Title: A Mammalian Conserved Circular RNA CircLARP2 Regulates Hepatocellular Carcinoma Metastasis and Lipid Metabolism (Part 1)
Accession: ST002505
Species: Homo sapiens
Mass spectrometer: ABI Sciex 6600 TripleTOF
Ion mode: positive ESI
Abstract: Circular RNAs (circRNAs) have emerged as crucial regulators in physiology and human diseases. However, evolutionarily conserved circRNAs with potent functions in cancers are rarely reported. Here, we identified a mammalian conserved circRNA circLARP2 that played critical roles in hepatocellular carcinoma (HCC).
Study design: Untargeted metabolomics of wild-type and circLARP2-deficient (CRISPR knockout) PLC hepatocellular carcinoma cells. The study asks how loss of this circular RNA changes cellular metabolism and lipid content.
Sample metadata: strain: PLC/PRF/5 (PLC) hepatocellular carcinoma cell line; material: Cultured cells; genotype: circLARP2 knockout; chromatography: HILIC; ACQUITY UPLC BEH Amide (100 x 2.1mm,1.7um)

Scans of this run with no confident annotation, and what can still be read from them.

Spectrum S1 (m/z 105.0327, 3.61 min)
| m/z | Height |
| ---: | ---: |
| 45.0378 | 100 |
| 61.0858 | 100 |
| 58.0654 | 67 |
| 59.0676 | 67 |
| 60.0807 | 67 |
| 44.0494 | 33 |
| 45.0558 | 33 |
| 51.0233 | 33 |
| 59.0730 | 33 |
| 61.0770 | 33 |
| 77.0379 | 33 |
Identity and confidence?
Tentative composition C7H5O+. Possibly formed in the source. Much of the strong signal is not assigned to this ion. The spectrum may be mixed.

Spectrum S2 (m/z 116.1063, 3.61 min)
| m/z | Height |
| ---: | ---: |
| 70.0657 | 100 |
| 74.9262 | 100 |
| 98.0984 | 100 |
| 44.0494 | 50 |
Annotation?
Ion formula C6H14NO+; adduct and structure open. The spectrum may be mixed.

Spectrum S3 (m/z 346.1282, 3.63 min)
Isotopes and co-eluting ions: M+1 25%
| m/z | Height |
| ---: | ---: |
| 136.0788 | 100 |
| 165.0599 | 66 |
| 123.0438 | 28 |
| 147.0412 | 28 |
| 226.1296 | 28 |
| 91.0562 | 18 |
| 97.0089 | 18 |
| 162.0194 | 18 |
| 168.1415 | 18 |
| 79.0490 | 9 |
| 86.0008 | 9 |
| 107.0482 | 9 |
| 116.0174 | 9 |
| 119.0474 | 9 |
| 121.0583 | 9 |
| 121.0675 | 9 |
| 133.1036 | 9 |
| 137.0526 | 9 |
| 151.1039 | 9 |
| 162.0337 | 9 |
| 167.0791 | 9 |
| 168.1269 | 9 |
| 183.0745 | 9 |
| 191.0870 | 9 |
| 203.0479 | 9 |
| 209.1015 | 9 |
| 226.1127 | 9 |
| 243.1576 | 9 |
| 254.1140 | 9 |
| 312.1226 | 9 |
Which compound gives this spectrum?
Tentative composition C18H20NO6+. Much of the strong signal is not assigned to this ion.

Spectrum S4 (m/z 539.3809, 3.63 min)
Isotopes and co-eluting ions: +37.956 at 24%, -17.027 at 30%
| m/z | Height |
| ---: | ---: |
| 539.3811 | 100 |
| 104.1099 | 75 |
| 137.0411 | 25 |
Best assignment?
Tentative composition C26H56N2O7P+. This ion alone may not settle the call.

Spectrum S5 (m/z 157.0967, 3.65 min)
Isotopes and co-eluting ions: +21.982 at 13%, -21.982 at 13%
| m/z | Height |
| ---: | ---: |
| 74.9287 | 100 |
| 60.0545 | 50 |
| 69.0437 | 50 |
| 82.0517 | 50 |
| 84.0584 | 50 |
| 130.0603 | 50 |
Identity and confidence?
Tentative composition C7H13N2O2+. This scan alone may not settle the call. Much of the strong signal is not assigned to this ion.

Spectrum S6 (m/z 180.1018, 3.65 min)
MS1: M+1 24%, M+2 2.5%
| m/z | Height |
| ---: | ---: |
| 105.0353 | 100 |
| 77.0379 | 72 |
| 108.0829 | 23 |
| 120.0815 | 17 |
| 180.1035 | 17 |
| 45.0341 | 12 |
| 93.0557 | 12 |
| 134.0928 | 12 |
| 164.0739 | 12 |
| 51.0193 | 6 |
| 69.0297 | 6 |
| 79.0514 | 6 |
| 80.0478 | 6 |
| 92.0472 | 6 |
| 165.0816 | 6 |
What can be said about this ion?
Tentative composition C10H14NO2+.

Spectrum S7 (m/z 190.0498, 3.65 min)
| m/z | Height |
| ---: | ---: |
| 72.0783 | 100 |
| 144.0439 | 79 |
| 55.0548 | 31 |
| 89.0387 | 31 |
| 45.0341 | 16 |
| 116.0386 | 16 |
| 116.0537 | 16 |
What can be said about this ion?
C10H8NO3+; most likely C10H7NO3 as [M+H]+. No structure assigned.

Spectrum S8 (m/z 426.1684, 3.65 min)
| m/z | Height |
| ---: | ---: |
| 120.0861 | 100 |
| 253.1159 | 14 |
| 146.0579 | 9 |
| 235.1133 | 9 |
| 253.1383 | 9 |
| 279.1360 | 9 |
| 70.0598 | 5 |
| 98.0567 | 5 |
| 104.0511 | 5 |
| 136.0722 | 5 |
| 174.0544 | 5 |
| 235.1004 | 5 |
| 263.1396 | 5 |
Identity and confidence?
C19H28N3O6S+; most likely C19H27N3O6S as [M+H]+. No structure assigned. The spectrum may be mixed.

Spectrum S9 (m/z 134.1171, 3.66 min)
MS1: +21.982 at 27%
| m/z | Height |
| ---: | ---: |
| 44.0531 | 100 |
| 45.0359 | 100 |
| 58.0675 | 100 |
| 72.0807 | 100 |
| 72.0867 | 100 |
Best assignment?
Ion formula C6H16NO2+; adduct and structure open. Much of the strong signal is not assigned to this ion.

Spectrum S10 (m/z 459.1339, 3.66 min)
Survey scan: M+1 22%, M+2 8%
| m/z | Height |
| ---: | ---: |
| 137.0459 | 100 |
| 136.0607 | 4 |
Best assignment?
C16H28N4NaO6S2+; most likely C8H14N2O3S as [2M+Na]+. No structure assigned. Likely class: Carboxylic acids and derivatives. This ion alone may not settle the call.

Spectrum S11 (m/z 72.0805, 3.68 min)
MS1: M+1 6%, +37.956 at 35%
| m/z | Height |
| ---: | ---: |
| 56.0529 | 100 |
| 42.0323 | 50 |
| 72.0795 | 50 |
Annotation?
Ion formula C4H10N+; adduct and structure open. This scan alone may not settle the call.

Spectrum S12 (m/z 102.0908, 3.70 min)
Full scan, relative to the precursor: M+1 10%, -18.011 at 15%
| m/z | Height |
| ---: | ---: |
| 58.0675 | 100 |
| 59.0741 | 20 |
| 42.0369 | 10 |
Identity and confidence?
Ion formula C5H12NO+; adduct and structure open. This scan alone may not settle the call. Much of the strong signal is not assigned to this ion.

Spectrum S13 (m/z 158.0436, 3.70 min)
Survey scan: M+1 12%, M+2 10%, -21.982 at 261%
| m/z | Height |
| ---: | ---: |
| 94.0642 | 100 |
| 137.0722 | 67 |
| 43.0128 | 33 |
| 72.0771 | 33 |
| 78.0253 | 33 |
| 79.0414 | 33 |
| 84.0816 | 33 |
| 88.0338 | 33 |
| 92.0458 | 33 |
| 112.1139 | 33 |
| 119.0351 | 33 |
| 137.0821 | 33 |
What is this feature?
Tentative composition C5H5N5Na+. This ion alone may not settle the call. Much of the strong signal is not assigned to this ion.

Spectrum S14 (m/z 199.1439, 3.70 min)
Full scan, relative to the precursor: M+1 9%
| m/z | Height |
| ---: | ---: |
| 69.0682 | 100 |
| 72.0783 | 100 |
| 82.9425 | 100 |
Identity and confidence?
Ion formula C10H19N2O2+; adduct and structure open. This ion alone may not settle the call. Much of the strong signal is not assigned to this ion.

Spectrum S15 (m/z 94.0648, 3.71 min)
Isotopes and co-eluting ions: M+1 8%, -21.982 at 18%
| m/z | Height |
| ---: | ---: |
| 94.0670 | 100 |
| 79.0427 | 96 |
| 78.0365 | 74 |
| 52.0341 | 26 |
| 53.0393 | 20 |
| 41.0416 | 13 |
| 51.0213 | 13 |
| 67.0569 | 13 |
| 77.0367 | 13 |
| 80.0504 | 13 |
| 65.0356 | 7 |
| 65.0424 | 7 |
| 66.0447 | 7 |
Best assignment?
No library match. Formula: undetermined. Fragments with one fitting formula: 80.0504 C5H6N+, 53.0393 C4H5+.

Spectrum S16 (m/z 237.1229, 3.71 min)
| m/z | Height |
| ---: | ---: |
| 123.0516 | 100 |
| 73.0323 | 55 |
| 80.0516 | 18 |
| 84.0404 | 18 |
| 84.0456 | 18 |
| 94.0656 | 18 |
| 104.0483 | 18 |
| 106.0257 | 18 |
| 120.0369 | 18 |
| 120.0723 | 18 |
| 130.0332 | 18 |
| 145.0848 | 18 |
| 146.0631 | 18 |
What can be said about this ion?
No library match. Formula: undetermined. Fragments with one fitting formula: 94.0656 C6H8N+, 84.0456 C4H6NO+. Often a marker: 84.0456 (glutamate or glutamine fragment); isomers are possible.
